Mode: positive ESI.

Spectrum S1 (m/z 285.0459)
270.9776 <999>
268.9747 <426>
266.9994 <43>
Likely inorganic or metal-containing ion. Retention time: 0.1 min.

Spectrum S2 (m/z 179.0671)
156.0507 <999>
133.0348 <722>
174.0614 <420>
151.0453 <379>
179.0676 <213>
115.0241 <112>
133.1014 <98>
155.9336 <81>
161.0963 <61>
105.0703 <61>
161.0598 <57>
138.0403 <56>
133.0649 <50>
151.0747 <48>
Unassigned. Retention time: 0.3 min.

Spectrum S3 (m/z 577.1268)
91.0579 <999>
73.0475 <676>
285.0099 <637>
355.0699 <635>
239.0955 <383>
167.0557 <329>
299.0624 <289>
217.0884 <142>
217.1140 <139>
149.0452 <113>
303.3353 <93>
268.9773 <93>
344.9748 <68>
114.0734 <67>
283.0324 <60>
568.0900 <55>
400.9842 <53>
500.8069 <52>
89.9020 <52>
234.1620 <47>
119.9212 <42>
Likely siloxane background ion. Retention time: 0.2 min.

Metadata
MS platform: Q Exactive HF
Preparation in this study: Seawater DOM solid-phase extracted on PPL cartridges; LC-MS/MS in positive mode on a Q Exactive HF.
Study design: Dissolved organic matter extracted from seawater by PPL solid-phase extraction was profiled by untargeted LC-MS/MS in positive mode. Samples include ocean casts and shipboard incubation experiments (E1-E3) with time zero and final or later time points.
Run type: pooled QC
Method: LC-MS/MS positive mode, Q Exactive HF
Dataset: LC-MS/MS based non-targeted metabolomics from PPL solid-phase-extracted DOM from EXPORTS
